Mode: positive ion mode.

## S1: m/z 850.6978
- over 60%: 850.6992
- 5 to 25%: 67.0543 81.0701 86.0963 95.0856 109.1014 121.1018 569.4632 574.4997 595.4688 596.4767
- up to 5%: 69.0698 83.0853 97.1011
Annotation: By mass alone: 121.1018 C9H13+, 109.1014 C8H13+, 97.1011 C7H13+, 95.0856 C7H11+, 86.0963 C5H12N+, 83.0853 C6H11+, 81.0701 C6H9+, 69.0698 C5H9+, 67.0543 C5H7+. Possible markers: 86.0963 (leucine or isoleucine immonium). Formula: undetermined. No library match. Elutes at 1106 s. Energy setting: 32.

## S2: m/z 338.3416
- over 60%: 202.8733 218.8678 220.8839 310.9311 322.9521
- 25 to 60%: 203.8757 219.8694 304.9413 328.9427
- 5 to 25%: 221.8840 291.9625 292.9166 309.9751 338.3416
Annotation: Ion formula probably C22H44NO+. Some main peaks are unassigned, so the spectrum may be mixed. The spectrum may be mixed. Elutes at 1111 s. Energy setting: 32.

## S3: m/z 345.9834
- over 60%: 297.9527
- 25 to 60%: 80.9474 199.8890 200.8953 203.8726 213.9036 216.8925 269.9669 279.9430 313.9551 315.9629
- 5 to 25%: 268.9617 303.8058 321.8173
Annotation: Likely inorganic or metal-containing ion. Estimated probability 0.80. Elutes at 1133 s. Energy setting: 32.

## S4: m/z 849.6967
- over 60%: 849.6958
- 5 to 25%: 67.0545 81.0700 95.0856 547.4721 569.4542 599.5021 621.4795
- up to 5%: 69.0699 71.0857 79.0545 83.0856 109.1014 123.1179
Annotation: Ion formula probably C53H94NaO6+. Elutes at 1136 s. Energy setting: 32.
Peak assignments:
- 67.0545: C5H7+
- 69.0699: C5H9+
- 71.0857: C5H11+
- 79.0545: C6H7+
- 81.0700: C6H9+
- 83.0856: C6H11+
- 95.0856: C7H11+
- 109.1014: C8H13+
- 123.1179: C9H15+
- 547.4721: C35H63O4+
- 569.4542: C35H62NaO4+
- 849.6958: C53H94NaO6+ (precursor)

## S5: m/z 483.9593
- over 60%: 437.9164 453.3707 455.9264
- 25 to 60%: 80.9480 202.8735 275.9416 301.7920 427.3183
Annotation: Likely inorganic or metal-containing ion. Estimated probability 0.65. Elutes at 1139 s. Energy setting: 32.

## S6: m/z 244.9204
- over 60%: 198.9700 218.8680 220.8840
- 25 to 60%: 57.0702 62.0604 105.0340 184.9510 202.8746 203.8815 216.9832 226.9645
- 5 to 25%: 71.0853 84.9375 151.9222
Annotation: Likely inorganic or metal-containing ion. Estimated probability 0.80. The spectrum may be mixed. Elutes at 1143 s. Energy setting: 32.

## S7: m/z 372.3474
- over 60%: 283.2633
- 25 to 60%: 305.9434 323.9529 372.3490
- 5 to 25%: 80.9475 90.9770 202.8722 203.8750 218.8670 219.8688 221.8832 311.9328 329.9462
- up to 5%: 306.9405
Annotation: [M]+ of C22H46NO3; a weak lead is 2-hexadecanoyloxyethyl-(2-hydroxyethyl)-dimethylazanium, CCCCCCCCCCCCCCCC(=O)OCC[N+](C)(C)CCO or something close to it. The spectrum may be mixed. Elutes at 1151 s. Energy setting: 32.

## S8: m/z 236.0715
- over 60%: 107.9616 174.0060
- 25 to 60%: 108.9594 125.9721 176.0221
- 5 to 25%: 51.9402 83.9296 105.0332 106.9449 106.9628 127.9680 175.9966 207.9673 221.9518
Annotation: Formula: undetermined. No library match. The spectrum may be mixed. Elutes at 1159 s. Energy setting: 32.

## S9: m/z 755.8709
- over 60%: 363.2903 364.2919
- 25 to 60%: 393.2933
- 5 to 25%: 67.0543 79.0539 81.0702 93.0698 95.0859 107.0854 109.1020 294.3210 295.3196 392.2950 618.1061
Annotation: By mass alone: 107.0854 C8H11+, 95.0859 C7H11+, 93.0698 C7H9+, 81.0702 C6H9+, 79.0539 C6H7+, 67.0543 C5H7+. Formula: undetermined. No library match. Elutes at 1167 s. Energy setting: 32.

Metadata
Source: Homo sapiens
MS platform: Thermo Q Exactive HF-X Orbitrap
Clinical group: low semen quality
Material: seminal plasma
Birth outcome: Not-live birth
Run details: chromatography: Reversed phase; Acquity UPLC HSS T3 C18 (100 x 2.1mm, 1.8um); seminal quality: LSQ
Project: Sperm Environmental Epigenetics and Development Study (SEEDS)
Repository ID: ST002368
